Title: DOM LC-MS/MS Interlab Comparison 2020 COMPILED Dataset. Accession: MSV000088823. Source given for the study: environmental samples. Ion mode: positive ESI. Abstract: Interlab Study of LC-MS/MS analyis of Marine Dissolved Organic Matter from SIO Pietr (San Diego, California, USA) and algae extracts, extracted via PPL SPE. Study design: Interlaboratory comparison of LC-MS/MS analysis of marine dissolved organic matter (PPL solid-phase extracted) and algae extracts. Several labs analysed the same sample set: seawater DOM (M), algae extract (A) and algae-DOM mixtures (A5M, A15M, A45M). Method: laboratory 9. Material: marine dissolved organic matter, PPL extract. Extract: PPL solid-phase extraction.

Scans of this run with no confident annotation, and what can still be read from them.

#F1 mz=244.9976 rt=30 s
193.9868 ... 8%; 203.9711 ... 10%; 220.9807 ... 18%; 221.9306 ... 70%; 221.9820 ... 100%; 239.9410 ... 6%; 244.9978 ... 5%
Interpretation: Likely inorganic or metal-containing ion.

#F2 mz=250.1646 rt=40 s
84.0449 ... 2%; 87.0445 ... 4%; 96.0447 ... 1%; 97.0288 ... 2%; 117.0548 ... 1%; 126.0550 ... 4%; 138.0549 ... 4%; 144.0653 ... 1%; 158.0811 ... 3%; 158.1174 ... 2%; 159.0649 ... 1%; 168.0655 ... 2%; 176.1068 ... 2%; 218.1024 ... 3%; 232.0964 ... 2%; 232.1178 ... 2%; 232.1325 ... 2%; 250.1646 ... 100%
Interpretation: Best ion formula, uncertain: C11H24NO5+. The call may need more than this one scan.

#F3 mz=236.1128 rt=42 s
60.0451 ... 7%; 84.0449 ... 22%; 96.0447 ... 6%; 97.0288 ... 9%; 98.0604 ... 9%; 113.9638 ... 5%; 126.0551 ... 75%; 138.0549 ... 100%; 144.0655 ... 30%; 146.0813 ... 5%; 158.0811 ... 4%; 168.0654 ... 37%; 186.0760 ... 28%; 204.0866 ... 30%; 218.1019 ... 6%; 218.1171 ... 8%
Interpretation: Likely Methyl 2-acetamido-2-deoxy-glucopyranoside, COC1OC(CO)C(O)C(O)C1NC(C)=O or a close isomer (C9H17NO6, [M+H]+). Class: Organooxygen compounds.
Peak assignments: 60.0451 = C2H6NO+; 84.0449 = C4H6NO+; 96.0447 = C5H6NO+; 97.0288 = C5H5O2+; 98.0604 = C5H8NO+; 126.0551 = C6H8NO2+; 138.0549 = C7H8NO2+ (C2H10O4 lost); 144.0655 = C6H10NO3+ (C3H8O3 lost); 146.0813 = C6H12NO3+ (C3H6O3 lost); 158.0811 = C7H12NO3+ (C2H6O3 lost); 168.0654 = C8H10NO3+ (CH8O3 lost); 186.0760 = C8H12NO4+ (CH6O2 lost); 204.0866 = C8H14NO5+ (CH4O lost); 218.1019 = C9H16NO5+ (H2O lost)

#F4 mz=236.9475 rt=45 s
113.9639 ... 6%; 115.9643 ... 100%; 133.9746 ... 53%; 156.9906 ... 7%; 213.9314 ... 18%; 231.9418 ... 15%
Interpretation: Likely inorganic or metal-containing ion.

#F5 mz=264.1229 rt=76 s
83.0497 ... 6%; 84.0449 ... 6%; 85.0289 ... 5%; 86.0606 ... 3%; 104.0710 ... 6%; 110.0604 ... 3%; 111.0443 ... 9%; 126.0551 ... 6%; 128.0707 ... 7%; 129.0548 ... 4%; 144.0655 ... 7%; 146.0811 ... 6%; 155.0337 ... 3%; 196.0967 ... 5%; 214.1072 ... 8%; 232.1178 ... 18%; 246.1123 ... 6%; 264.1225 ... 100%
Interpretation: The ion is C14H18NO4+.
Peak assignments: 83.0497 = C5H7O+; 84.0449 = C4H6NO+; 85.0289 = C4H5O2+; 86.0606 = C4H8NO+; 104.0710 = C4H10NO2+; 110.0604 = C6H8NO+; 111.0443 = C6H7O2+; 126.0551 = C6H8NO2+; 128.0707 = C6H10NO2+; 129.0548 = C6H9O3+; 144.0655 = C6H10NO3+; 146.0811 = C6H12NO3+; 155.0337 = C7H7O4+; 196.0967 = C10H14NO3+ (C4H4O lost); 214.1072 = C10H16NO4+ (C4H2 lost); 246.1123 = C14H16NO3+ (H2O lost); 264.1225 = precursor

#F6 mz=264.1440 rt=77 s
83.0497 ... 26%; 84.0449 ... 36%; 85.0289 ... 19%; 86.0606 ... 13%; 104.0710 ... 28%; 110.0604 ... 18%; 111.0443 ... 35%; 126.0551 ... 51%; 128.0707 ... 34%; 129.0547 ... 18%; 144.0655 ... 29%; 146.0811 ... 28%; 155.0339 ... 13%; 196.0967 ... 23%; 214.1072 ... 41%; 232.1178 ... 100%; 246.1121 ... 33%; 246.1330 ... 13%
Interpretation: Ion C11H22NO6+, likely [M+H]+ of C11H21NO6; structure open.
Peak assignments: 83.0497 = C5H7O+; 84.0449 = C4H6NO+; 85.0289 = C4H5O2+; 86.0606 = C4H8NO+; 104.0710 = C4H10NO2+; 110.0604 = C6H8NO+; 111.0443 = C6H7O2+; 126.0551 = C6H8NO2+; 128.0707 = C6H10NO2+; 129.0547 = C6H9O3+; 144.0655 = C6H10NO3+; 146.0811 = C6H12NO3+; 196.0967 = C10H14NO3+ (CH8O3 lost); 214.1072 = C10H16NO4+ (CH6O2 lost); 232.1178 = C10H18NO5+ (CH4O lost)

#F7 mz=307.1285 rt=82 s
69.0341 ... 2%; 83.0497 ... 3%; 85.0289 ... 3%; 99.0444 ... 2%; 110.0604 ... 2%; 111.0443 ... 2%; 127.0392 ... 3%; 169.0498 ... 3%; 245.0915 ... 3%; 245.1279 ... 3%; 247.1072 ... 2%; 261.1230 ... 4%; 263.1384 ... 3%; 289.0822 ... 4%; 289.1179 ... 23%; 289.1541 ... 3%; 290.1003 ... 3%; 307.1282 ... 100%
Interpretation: Best ion formula, uncertain: C15H19N2O5+.

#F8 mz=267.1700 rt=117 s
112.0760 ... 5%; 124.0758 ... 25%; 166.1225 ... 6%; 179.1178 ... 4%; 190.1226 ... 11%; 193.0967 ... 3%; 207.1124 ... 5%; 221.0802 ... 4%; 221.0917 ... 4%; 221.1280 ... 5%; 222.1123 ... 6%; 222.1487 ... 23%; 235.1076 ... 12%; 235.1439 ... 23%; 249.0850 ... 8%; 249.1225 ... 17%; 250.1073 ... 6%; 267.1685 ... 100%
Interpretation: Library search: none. No formula scored well. Losses from the precursor: CH4O to 235.1439, CH3NO to 222.1487, C2H7N to 222.1123, C2H6O to 221.1280. By mass alone: 124.0758 C7H10NO+, 112.0760 C6H10NO+.

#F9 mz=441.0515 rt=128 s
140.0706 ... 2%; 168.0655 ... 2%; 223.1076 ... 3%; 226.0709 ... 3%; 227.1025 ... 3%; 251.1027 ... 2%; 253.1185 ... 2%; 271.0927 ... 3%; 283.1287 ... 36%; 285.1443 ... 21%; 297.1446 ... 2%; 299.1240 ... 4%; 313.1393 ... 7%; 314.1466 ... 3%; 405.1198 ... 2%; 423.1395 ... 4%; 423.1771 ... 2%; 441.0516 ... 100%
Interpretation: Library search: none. No formula scored well. By mass alone: 168.0655 C8H10NO3+, 140.0706 C7H10NO2+.

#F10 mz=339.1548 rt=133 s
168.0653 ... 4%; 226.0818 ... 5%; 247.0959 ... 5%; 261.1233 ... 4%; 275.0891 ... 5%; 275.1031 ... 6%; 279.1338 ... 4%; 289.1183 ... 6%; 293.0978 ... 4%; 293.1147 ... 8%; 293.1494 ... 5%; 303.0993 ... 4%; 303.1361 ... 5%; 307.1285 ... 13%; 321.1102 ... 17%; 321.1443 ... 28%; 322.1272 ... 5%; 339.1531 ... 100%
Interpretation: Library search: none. No formula scored well. Losses from the precursor: H2O to 321.1443, CH2O2 to 293.1494, C2H6O to 293.1147, C2H4O2 to 279.1338.

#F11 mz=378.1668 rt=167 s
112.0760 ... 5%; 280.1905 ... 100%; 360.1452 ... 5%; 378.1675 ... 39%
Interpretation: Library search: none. No formula scored well. Losses from the precursor: H3PO4 to 280.1905. By mass alone: 112.0760 C6H10NO+.

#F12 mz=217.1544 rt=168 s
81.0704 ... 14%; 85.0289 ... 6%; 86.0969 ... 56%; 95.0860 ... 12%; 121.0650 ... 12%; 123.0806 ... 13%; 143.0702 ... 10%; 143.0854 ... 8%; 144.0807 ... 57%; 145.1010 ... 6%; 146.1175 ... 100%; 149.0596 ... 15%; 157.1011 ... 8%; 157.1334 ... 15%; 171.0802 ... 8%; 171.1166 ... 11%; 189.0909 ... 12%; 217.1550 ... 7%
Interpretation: Best ion formula, uncertain: C10H21N2O3+. Class: Carboxylic acids and derivatives.
Peak assignments: 81.0704 = C6H9+; 85.0289 = C4H5O2+; 86.0969 = C5H12N+; 95.0860 = C7H11+; 121.0650 = C8H9O+ (C2H12N2O2 lost); 123.0806 = C8H11O+ (C2H10N2O2 lost); 143.0702 = C7H11O3+ (C3H10N2 lost); 146.1175 = C7H16NO2+ (C3H5NO lost); 157.1334 = C8H17N2O+ (C2H4O2 lost); 217.1550 = precursor

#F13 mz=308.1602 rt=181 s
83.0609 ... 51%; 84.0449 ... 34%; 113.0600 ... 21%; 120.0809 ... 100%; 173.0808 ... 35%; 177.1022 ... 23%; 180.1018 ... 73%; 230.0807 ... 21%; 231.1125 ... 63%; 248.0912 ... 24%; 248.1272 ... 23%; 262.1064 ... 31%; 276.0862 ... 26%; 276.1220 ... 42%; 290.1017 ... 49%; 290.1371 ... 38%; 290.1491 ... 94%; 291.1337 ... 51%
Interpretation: Ion C15H22N3O4+, likely [M+H]+ of C15H21N3O4; structure open.

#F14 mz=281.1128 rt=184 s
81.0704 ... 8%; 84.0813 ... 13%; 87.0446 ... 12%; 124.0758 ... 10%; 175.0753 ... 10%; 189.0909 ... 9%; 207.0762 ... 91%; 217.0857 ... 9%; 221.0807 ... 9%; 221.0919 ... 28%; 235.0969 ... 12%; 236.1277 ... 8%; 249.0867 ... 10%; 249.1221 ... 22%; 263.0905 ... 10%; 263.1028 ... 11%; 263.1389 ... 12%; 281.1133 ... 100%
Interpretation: Ion C13H17N2O5+, likely [M+H]+ of C13H16N2O5; structure open.
Peak assignments: 81.0704 = C6H9+; 84.0813 = C5H10N+; 87.0446 = C4H7O2+; 124.0758 = C7H10NO+; 175.0753 = C11H11O2+; 189.0909 = C12H13O2+ (CH4N2O3 lost); 207.0762 = C10H11N2O3+ (C3H6O2 lost); 221.0807 = C12H13O4+ (CH4N2O lost); 221.0919 = C11H13N2O3+ (C2H4O2 lost); 249.0867 = C12H13N2O4+ (CH4O lost); 263.1028 = C13H15N2O4+ (H2O lost); 281.1133 = precursor

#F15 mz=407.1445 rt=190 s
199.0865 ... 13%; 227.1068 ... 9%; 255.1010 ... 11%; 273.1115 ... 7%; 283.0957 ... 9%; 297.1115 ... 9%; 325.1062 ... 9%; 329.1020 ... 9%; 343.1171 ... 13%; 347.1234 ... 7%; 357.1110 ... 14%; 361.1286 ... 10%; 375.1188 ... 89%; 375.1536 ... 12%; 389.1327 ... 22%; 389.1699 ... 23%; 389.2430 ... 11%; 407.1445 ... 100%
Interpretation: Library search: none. No formula scored well. Losses from the precursor: CH4O to 375.1188.

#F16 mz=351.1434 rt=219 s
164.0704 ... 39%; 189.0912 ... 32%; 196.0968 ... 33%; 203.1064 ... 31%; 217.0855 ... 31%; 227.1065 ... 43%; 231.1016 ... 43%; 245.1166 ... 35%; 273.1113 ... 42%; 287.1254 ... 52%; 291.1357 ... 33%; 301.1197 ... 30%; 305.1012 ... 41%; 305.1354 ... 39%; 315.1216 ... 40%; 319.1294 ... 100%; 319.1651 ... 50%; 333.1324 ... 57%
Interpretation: Best ion formula, uncertain: C18H23O7+.

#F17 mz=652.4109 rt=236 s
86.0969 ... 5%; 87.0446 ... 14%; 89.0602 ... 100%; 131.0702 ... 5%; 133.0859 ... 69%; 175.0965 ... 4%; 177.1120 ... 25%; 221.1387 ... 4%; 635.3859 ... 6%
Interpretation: Best ion formula, uncertain: C28H62NO15+. Class: Organooxygen compounds.
Peak assignments: 87.0446 = C4H7O2+; 89.0602 = C4H9O2+; 131.0702 = C6H11O3+; 133.0859 = C6H13O3+; 175.0965 = C8H15O4+; 177.1120 = C8H17O4+; 221.1387 = C10H21O5+; 635.3859 = C28H59O15+ (NH3 lost)

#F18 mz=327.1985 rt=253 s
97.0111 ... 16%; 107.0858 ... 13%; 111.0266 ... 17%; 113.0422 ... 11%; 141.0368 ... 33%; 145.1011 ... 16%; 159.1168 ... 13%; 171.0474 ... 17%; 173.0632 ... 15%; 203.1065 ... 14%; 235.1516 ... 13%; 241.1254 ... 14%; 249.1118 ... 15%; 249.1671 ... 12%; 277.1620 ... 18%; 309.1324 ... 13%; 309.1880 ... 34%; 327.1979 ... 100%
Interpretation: The ion is C18H31O3S+.
Peak assignments: 97.0111 = C5H5S+; 107.0858 = C8H11+; 111.0266 = C6H7S+; 113.0422 = C6H9S+; 141.0368 = C7H9OS+; 145.1011 = C11H13+; 159.1168 = C12H15+; 171.0474 = C8H11O2S+; 173.0632 = C8H13O2S+; 235.1516 = C15H23S+ (C3H8O3 lost); 241.1254 = C13H21O2S+ (C5H10O lost); 249.1671 = C16H25S+ (C2H6O3 lost); 277.1620 = C17H25OS+ (CH6O2 lost); 327.1979 = precursor

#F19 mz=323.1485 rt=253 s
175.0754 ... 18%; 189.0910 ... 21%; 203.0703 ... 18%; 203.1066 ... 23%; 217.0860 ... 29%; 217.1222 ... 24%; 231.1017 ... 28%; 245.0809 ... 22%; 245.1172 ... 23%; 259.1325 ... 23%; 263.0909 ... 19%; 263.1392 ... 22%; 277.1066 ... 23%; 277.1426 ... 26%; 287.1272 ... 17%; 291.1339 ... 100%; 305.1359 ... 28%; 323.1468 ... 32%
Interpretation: Ion C17H23O6+, likely [M+H]+ of C17H22O6; structure open.
Peak assignments: 175.0754 = C11H11O2+; 189.0910 = C12H13O2+; 203.0703 = C12H11O3+; 203.1066 = C13H15O2+; 217.0860 = C13H13O3+; 217.1222 = C14H17O2+; 231.1017 = C14H15O3+ (C3H8O3 lost); 245.0809 = C14H13O4+ (C3H10O2 lost); 245.1172 = C15H17O3+ (C2H6O3 lost); 323.1468 = precursor

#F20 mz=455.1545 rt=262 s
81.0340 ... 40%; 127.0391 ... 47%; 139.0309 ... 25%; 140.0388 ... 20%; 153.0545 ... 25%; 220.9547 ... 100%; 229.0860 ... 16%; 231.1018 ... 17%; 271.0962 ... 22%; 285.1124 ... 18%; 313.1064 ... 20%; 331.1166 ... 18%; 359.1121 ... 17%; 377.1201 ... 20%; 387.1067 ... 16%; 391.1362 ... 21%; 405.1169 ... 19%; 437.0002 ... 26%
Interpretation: The ion is C21H27O11+. A better scan would help confirm this.

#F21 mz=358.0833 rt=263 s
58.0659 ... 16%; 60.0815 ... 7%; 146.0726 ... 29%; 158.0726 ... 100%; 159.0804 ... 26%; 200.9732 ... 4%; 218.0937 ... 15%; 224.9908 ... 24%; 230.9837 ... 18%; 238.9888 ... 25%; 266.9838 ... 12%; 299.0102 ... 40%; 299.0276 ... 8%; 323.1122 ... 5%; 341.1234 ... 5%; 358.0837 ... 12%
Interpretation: Reads as calcium adduct ion (CaC10H24NO8S+).

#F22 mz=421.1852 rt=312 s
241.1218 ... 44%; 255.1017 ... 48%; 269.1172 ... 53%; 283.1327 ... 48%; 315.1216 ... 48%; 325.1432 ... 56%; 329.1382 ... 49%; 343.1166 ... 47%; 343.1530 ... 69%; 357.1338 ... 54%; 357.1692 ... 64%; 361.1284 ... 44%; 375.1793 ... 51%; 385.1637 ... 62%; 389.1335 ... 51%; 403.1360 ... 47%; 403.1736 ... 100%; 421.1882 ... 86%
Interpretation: The ion is C22H29O8+.

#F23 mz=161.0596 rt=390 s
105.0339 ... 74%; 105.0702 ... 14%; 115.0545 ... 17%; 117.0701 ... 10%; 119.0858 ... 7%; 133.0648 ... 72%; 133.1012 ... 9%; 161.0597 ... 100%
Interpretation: Tentatively 3-Benzoylpropionic acid, O=C(O)CCC(=O)c1ccccc1 or a related isomer (C10H10O3, [M+H-H2O]+).
Peak assignments: 105.0339 = C7H5O+ (C3H4O lost); 105.0702 = C8H9+ (C2O2 lost); 115.0545 = C9H7+ (CH2O2 lost); 117.0701 = C9H9+ (CO2 lost); 133.0648 = C9H9O+ (CO lost); 161.0597 = precursor
Candidates for C10H10O3 [M+H-H2O]+, with the chance of each: 3-Benzoylpropionic acid, O=C(O)CCC(=O)c1ccccc1 48%; something else 52%

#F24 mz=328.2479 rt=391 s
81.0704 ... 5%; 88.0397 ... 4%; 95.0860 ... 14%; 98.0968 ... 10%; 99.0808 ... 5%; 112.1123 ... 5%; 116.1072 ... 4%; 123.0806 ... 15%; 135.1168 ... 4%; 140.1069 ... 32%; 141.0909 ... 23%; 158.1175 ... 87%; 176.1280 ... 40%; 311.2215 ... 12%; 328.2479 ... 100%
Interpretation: Likely CC(C)CC1NC(=O)CCCCCCCC(C)OC(=O)CC1O or a close isomer (C18H33NO4, [M+H]+).
Peak assignments: 81.0704 = C6H9+; 88.0397 = C3H6NO2+; 95.0860 = C7H11+; 98.0968 = C6H12N+; 99.0808 = C6H11O+; 112.1123 = C7H14N+; 116.1072 = C6H14NO+; 123.0806 = C8H11O+; 135.1168 = C10H15+; 140.1069 = C8H14NO+; 141.0909 = C8H13O2+; 158.1175 = C8H16NO2+; 176.1280 = C8H18NO3+; 311.2215 = C18H31O4+ (NH3 lost); 328.2479 = precursor
Candidates for C18H33NO4 [M+H]+, with the chance of each: CC(C)CC1NC(=O)CCCCCCCC(C)OC(=O)CC1O 31%; something else 69%

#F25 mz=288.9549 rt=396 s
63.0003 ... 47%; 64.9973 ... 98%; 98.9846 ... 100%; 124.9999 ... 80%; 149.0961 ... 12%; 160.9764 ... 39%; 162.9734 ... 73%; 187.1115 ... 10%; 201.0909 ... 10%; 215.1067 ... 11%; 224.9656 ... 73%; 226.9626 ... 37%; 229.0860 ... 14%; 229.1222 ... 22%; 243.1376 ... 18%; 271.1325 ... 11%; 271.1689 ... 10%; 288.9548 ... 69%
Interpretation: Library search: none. No formula scored well.
